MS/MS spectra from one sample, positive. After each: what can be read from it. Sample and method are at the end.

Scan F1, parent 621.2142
m/z 83.0103[1.5](C2H4NaO2+)  84.0190[1.3]  95.0104[3.6](C3H4NaO2+)  96.0182[1.5]  112.0132[2.0]  113.0209[5.1](C3H6NaO3+)  140.0697[1.4]  157.0480[1.6](C5H10NaO4+)  161.0600[1.8](C10H9O2+)  177.0546[6.6](C10H9O3+)  181.0496[3.6](C9H9O4+)  185.0421[11.5](C6H10NaO5+)  201.0369[3.6](C6H10NaO6+)  203.0525[4.1](C6H12NaO6+)  215.0677[3.5](C11H12NaO3+)  217.0477[1.7](C10H10NaO4+)  219.0629[2.0](C10H12NaO4+)  231.0665[1.5](C13H11O4+)  232.0495[1.6]  232.0706[31.3](C11H13NaO4+•)  233.0771[12.5](C11H14NaO4+)  234.0830[1.9]  251.0892[1.7](C11H16NaO5+)  279.1742[1.4](C20H23O+)  287.0257[1.5](C7H11O12+)  287.0545[29.2]  288.0578[6.2]  381.1154[2.9]  395.1311[4.5]  396.1385[2.9]  407.1320[4.0]  411.1258[5.7]  459.1700[1.4]  502.2319[4.4]  591.2043[1.8](C27H36NaO13+ loss of CH2O)  621.2153[100.0](precursor).
Call: [M+Na]+ of C28H38O14; a weak lead is COc1cc(C(O)C(COC2OC(CO)C(O)C(O)C2O)Oc2c(OC)cc(C=CCO)cc2OC)cc(OC)c1O or something close to it. (p = 0.52). Eluted at 143 s.
Chance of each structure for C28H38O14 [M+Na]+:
  0.12 COc1cc(C(O)C(COC2OC(CO)C(O)C(O)C2O)Oc2c(OC)cc(C=CCO)cc2OC)cc(OC)c1O
  0.88 something else

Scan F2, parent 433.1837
m/z 85.0285[6.4](C4H5O2+)  123.0440[4.3](C7H7O2+)  127.0388[4.0](C6H7O3+)  137.0472[6.3]  147.0437[5.3](C9H7O2+)  153.0545[7.2](C8H9O3+)  166.0499[100.0](C8H8NO3+)  167.0535[9.5]  167.0702[5.8](C9H11O3+)  169.0499[5.4](C8H9O4+)  181.0367[11.6](C8H7NO4+•)  181.0499[9.6](C9H9O4+)  194.0448[17.2](C9H8NO4+)  195.0523[9.2]  196.0605[84.8](C9H10NO4+)  224.0555[17.2](C10H10NO5+)  225.0626[5.9]  226.0709[5.4](C10H12NO5+)  256.0817[4.5](C11H14NO6+ loss of C7H15NO4).
Call: C18H29N2O10+; most likely C18H25NO10 as [M+NH4]+. No structure assigned. (p = 0.80). Eluted at 144 s.

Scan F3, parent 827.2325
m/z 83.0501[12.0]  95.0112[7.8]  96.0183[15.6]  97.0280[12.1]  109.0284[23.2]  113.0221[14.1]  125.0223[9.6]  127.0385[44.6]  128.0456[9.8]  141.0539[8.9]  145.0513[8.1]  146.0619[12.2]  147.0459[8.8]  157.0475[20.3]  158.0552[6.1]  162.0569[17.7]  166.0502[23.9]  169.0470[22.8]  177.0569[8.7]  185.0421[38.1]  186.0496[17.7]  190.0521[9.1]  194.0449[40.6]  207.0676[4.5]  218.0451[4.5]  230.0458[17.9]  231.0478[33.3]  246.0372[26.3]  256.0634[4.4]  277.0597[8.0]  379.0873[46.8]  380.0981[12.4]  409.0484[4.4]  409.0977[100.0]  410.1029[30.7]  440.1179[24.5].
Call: Low-mass fragments fit 96.0183 C3H2N3O+, 83.0501 C5H7O+. No confident formula. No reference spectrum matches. Eluted at 144 s.

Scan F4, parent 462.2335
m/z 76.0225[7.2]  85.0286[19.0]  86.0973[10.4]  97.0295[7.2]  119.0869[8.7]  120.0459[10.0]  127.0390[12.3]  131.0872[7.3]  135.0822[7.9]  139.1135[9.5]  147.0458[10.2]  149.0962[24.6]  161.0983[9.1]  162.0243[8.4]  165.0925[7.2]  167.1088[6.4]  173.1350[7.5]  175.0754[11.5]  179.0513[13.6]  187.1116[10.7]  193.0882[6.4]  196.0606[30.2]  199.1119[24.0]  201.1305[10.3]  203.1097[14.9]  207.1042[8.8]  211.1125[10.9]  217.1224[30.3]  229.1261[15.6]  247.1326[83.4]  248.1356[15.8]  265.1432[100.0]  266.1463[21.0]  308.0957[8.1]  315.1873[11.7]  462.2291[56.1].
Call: Low-mass fragments fit 97.0295 C5H5O2+, 86.0973 C5H12N+, 85.0286 C4H5O2+. No confident formula. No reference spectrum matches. Eluted at 144 s.

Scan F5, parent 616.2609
m/z 85.0286[12.6](C4H5O2+)  93.0337[10.6](C6H5O+)  97.0284[5.3](C5H5O2+)  106.0414[8.7]  109.0284[6.3](C6H5O2+)  121.0649[15.1](C8H9O+)  125.0598[7.5](C7H9O2+)  127.0391[8.1](C6H7O3+)  145.0496[5.6](C6H9O4+)  146.0603[7.4]  149.0598[41.9](C9H9O2+)  150.0643[4.7]  153.0910[11.4](C9H13O2+)  161.0597[7.0](C10H9O2+)  162.0574[5.0]  167.0701[9.2](C9H11O3+)  177.0546[45.9](C10H9O3+)  178.0583[10.0]  181.0858[34.8](C10H13O3+)  193.0860[17.0](C11H13O3+)  209.0809[100.0](C11H13O4+)  210.0843[12.6]  279.1694[5.1].
Call: [M+NH4]+ of C28H38O14; a weak lead is COc1cc(C(O)C(COC2OC(CO)C(O)C(O)C2O)Oc2c(OC)cc(C=CCO)cc2OC)cc(OC)c1O or something close to it. (p = 0.52). Eluted at 144 s.
Chance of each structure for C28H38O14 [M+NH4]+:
  0.07 COc1cc(C(O)C(COC2OC(CO)C(O)C(O)C2O)Oc2c(OC)cc(C=CCO)cc2OC)cc(OC)c1O
  0.04 COc1cc(C=CCO)cc(OC)c1OC(CO)C(O)c1cc(OC)c(OC2OC(CO)C(O)C(O)C2O)c(OC)c1
  0.03 COc1cc(C(O)C(COC2C(O)OC(CO)C(O)C2O)Oc2c(OC)cc(C=CCO)cc2OC)cc(OC)c1O
  0.86 something else

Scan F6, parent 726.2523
m/z 76.0218[16.7](C2H6NS+)  93.0335[11.5](C6H5O+)  106.0414[7.8]  121.0648[14.5](C8H9O+)  125.0598[7.6](C7H9O2+)  127.0392[4.7](C6H7O3+)  130.0500[5.6](C5H8NO3+)  149.0598[43.2](C9H9O2+)  153.0911[14.3](C9H13O2+)  162.0220[25.4](C5H8NO3S+)  167.0709[4.4](C9H11O3+)  177.0546[35.7](C10H9O3+)  178.0582[4.3]  179.0484[46.0]  181.0858[31.6](C10H13O3+)  209.0809[100.0](C11H13O4+)  210.0843[12.9]  223.0421[12.1](C11H11O3S+)  233.0590[13.5]  308.0904[47.6]  309.0932[6.3]  338.2045[14.6]  339.2077[6.7].
Call: Ion formula probably C32H44N3O14S+. Likely class: Carboxylic acids and derivatives. (p = 0.84). Eluted at 145 s.
Chance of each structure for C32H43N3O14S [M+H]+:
  0.12 COc1cc(C(SCC(NC(=O)CCC(N)C(=O)O)C(=O)NCC(=O)O)C(CO)Oc2c(OC)cc(C=CCO)cc2OC)cc(OC)c1O (in silico)
  0.88 something else

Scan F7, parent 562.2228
m/z 89.0597[6.5]  121.0298[5.5]  133.0875[4.1]  145.0284[15.9](C9H5O2+)  147.0457[4.1]  161.0595[10.6](C10H9O2+)  162.0571[10.3]  167.0701[4.7](C9H11O3+)  177.0546[100.0](C10H9O3+)  178.0580[11.1]  193.0886[6.4]  265.1544[40.3](C14H21N2O3+)  266.1573[7.1]  291.1323[4.5](C15H19N2O4+)  441.2012[13.7](C24H29N2O6+ loss of C3H7NO2S)  442.2122[4.1].
Call: C27H36N3O8S+; most likely C27H35N3O8S as [M+H]+. No structure assigned. (p = 0.83). Eluted at 145 s.
Chance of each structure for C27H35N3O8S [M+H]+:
  0.15 COc1cc(C=CC(=O)NCCCCNC(=O)CC(SCC(N)C(=O)O)c2ccc(O)c(OC)c2)ccc1O (in silico)
  0.85 something else

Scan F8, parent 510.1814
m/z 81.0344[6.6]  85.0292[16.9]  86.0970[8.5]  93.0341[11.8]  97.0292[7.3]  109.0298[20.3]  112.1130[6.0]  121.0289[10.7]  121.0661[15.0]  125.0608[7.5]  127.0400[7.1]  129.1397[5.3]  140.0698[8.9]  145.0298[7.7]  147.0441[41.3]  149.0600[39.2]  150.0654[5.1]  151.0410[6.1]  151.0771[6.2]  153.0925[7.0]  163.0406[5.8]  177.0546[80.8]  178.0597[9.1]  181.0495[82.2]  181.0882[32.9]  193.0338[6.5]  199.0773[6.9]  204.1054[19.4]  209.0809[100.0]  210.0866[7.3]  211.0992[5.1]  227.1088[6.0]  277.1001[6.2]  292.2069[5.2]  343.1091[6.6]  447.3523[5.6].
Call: Low-mass fragments fit 129.1397 C7H17N2+, 125.0608 C7H9O2+, 112.1130 C7H14N+, 97.0292 C5H5O2+, 93.0341 C6H5O+, 86.0970 C5H12N+, 85.0292 C4H5O2+, 81.0344 C5H5O+. No confident formula. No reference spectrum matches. Eluted at 146 s.

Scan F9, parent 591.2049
m/z 83.0110[1.5](C2H4NaO2+)  85.0284[2.7](C4H5O2+)  86.0970[1.3]  87.0449[1.9](C4H7O2+)  89.0598[10.9](C4H9O2+)  95.0104[4.7](C3H4NaO2+)  97.0289[1.7](C5H5O2+)  103.0401[2.1](C4H7O3+)  109.0284[2.8](C6H5O2+)  112.0142[2.3]  113.0209[5.0](C3H6NaO3+)  121.0297[2.2]  127.0389[4.7](C6H7O3+)  133.0859[6.6](C6H13O3+)  145.0511[1.9]  147.0458[2.3]  167.0325[1.1](C6H8NaO4+)  177.0571[3.4]  185.0419[12.8](C6H10NaO5+)  201.0367[6.0](C6H10NaO6+)  203.0523[4.6](C6H12NaO6+)  203.0819[2.8]  217.0505[2.4](C12H9O4+)  231.1380[9.0](C15H19O2+)  232.0705[25.4](C11H13NaO4+•)  233.0789[5.4](C11H14NaO4+)  365.1220[4.0]  381.1158[5.4]  407.1310[2.7]  591.2049[100.0](precursor).
Call: C27H36NaO13+; most likely C27H36O13 as [M+Na]+. No structure assigned. (p = 0.95). Eluted at 146 s.
Chance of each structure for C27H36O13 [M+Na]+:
  0.06 Citrusin B, COc1cc(C(O)C(CO)Oc2c(OC)cc(C=CCO)cc2OC)ccc1OC1OC(CO)C(O)C(O)C1O
  0.05 COc1cc(C(O)C(COC2OC(CO)C(O)C(O)C2O)Oc2c(OC)cc(C=CCO)cc2OC)ccc1O
  0.05 Guaiacylglycerol beta-sinapyl ether 7-O-glucoside, COc1cc(C(OC2OC(CO)C(O)C(O)C2O)C(CO)Oc2c(OC)cc(C=CCO)cc2OC)ccc1O
  0.84 something else

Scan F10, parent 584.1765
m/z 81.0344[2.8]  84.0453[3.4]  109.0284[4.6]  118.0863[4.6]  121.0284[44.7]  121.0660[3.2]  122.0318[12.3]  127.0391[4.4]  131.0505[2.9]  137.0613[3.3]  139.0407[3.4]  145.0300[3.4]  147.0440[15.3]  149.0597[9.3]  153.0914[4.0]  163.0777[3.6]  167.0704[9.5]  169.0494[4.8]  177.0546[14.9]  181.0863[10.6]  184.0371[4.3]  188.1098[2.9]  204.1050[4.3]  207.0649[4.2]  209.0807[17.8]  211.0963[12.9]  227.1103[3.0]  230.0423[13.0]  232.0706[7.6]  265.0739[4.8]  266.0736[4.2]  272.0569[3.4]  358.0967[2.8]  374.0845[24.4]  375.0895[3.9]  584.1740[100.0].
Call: Low-mass fragments fit 118.0863 C5H12NO2+, 84.0453 C4H6NO+, 81.0344 C5H5O+. No confident formula. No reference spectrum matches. Eluted at 146 s.

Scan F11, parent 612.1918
m/z 109.0284[4.5](C6H5O2+)  121.0284[50.0](C7H5O2+)  151.0390[100.0](C8H7O3+)  152.0424[9.5]  169.0495[9.6](C8H9O4+)  265.0701[9.0](C13H13O6+)  295.0804[7.1](C14H15O7+)  303.0492[10.8](C15H11O7+)  304.0525[4.7]  313.0907[5.8](C14H17O8+).
Call: Likely COc1cc2ccc1OC1OC(COC(=O)c3ccc(cc3)OC3OC(COC2=O)C(O)C(O)C3O)C(O)C(O)C1O or a close isomer (C27H30O15, [M+NH4]+). (p = 0.72). Eluted at 148 s.
Chance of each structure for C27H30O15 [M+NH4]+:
  0.72 COc1cc2ccc1OC1OC(COC(=O)c3ccc(cc3)OC3OC(COC2=O)C(O)C(O)C3O)C(O)C(O)C1O
  0.28 something else

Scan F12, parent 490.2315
m/z 85.0292[1.4](C4H5O2+)  86.0965[2.3](C5H12N+)  103.0765[0.6](C5H11O2+)  117.0910[5.1](C6H13O2+)  118.0944[1.9]  120.0822[1.1]  127.0404[1.3]  131.0863[0.6](C10H11+)  147.0440[2.2](C9H7O2+)  161.0614[0.9]  162.0570[1.6]  169.0285[1.1]  175.1350[1.3]  176.1386[1.8](C7H18N3O2+)  177.0568[1.1]  199.0365[9.7](C10H8NaO3+)  200.0423[1.4]  309.2319[1.7]  310.2303[4.4](C22H30O+•)  311.2368[1.3]  314.1830[14.7](C16H25N3NaO2+ loss of C10H8O3)  315.1862[2.7]  329.1931[2.7]  344.1945[3.4](C17H27N3NaO3+ loss of C9H6O2)  345.2025[0.6]  447.3561[1.3]  490.2308[100.0](precursor).
Call: [M+Na]+ of C26H33N3O5; a weak lead is COc1cc(C=CC(=O)NCCCN(CCCCN)C(=O)C=Cc2ccc(O)cc2)ccc1O or something close to it. (p = 0.52). Eluted at 148 s.
Chance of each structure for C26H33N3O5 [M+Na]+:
  0.08 COc1cc(C=CC(=O)N(CCCCN)CCCNC(=O)C=Cc2ccc(O)cc2)ccc1O
  0.06 COc1cc(C=CC(=O)N(CCCN)CCCCNC(=O)C=Cc2ccc(O)cc2)ccc1O
  0.05 COc1cc(C=CC(=O)N(CCCCNCCCN)C(=O)C=Cc2ccc(O)cc2)ccc1O (in silico)
  0.04 COc1cc(C=CC(=O)NCCCCN(CCCN)C(=O)C=Cc2ccc(O)cc2)ccc1O
  0.04 COc1cc(C=CC(=O)NCCCN(CCCCN)C(=O)C=Cc2ccc(O)cc2)ccc1O
  0.73 something else

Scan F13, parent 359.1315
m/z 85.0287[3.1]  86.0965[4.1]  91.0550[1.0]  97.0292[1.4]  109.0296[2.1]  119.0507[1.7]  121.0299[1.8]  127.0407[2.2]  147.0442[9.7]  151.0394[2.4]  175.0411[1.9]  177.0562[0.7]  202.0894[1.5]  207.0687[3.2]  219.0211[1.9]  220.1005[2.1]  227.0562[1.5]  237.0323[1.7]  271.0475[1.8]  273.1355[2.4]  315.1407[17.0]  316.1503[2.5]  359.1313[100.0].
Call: Neutral losses: CO2 to 315.1407. Low-mass fragments fit 97.0292 C5H5O2+, 91.0550 C7H7+, 86.0965 C5H12N+, 85.0287 C4H5O2+. No confident formula. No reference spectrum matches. Eluted at 149 s.

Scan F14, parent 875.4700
m/z 147.0440[41.3](C9H7O2+)  148.0472[4.3]  203.1178[6.1](C12H15N2O+)  204.1019[65.0](C12H14NO2+)  205.1052[8.2]  218.1174[4.4](C13H16NO2+)  221.1285[9.3](C12H17N2O2+)  274.1909[9.4](C16H24N3O+)  275.1740[16.0]  292.2013[54.2](C16H26N3O2+)  293.2043[10.6]  421.2118[4.6]  438.2386[100.0](C25H32N3O4+)  439.2417[29.7].
Call: Ion formula probably C50H63N6O8+. (p = 0.67). Eluted at 151 s.

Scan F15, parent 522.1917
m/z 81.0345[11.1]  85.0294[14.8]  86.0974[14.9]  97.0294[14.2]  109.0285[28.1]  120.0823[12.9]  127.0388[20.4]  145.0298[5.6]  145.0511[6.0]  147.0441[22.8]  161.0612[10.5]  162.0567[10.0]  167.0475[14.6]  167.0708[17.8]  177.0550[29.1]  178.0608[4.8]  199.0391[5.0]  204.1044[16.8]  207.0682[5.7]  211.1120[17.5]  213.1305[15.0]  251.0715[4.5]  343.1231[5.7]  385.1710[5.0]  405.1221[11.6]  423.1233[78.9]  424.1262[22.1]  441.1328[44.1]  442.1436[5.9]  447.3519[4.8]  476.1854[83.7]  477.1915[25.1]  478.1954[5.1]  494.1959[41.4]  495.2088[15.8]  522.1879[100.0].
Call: Neutral losses: CO to 494.1959, CH2O2 to 476.1854. Low-mass fragments fit 97.0294 C5H5O2+, 86.0974 C5H12N+, 85.0294 C4H5O2+, 81.0345 C5H5O+. No confident formula. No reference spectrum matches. Eluted at 152 s.

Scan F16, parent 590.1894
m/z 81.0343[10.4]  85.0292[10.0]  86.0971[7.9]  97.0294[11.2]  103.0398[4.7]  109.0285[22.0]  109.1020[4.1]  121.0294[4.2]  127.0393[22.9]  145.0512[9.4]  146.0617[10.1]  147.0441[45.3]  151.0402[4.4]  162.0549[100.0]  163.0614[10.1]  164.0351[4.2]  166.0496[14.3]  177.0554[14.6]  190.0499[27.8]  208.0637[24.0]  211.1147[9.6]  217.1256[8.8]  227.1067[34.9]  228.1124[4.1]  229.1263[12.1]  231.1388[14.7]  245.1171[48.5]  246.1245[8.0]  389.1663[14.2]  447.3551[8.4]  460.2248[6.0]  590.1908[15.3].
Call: Low-mass fragments fit 97.0294 C5H5O2+, 86.0971 C5H12N+, 85.0292 C4H5O2+, 81.0343 C5H5O+. No confident formula. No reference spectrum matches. Eluted at 153 s.

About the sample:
Organism or sample type: Zea mays with Bacillus subtilis
Acquired on: Q-Exactive
Preparation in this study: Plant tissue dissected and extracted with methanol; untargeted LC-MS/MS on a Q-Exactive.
Material: corn plant tissue
Extract: methanol
Treatment: Bacillus subtilis inoculation
Dataset: Corn-Bacillus Interaction V
MassIVE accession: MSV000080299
